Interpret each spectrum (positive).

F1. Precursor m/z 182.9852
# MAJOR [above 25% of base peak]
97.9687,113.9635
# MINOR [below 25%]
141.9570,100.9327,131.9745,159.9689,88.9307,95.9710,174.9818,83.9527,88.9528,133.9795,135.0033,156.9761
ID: Likely inorganic or metal-containing ion. RT = 2.0 min

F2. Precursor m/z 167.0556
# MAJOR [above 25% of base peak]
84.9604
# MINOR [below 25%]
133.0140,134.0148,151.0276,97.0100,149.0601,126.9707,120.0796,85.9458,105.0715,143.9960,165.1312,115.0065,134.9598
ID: Tentative composition C5H11O6+. A better scan would help confirm this. Much of the strong signal is not assigned to this ion. RT = 2.9 min

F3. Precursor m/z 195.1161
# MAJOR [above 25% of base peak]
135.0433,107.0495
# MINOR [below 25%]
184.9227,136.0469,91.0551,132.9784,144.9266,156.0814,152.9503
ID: Small ions: 91.0551 C7H7+. RT = 3.5 min

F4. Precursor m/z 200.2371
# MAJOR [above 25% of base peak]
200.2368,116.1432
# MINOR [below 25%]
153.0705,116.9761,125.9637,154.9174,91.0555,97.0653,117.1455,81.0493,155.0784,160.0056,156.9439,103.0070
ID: The ion is C13H30N+. RT = 3.8 min

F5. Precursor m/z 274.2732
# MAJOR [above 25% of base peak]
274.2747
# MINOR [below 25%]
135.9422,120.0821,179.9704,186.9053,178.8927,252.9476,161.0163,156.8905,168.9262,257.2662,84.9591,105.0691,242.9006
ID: The ion is C16H36NO2+. A better scan would help confirm this. RT = 4.4 min

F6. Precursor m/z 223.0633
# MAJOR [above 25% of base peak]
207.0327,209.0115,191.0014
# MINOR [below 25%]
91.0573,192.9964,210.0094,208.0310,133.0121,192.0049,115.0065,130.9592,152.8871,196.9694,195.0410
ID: Tentative composition C9H19S3+. A better scan would help confirm this. Much of the strong signal is not assigned to this ion. RT = 4.5 min

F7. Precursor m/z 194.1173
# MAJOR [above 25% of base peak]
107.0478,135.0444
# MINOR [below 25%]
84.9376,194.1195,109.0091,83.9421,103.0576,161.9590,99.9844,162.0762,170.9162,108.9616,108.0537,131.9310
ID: The ion is C11H16NO2+. A better scan would help confirm this. RT = 4.5 min

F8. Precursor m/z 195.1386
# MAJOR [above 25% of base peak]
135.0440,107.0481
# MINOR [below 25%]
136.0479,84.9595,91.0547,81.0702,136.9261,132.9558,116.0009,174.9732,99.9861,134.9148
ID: Tentative composition C12H19O2+. A better scan would help confirm this. Much of the strong signal is not assigned to this ion. RT = 4.6 min

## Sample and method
Mass spectrometer: maXis
Run details: run type: blank; method: polar C18 reverse phase, positive ESI, maXis Q-ToF
Project: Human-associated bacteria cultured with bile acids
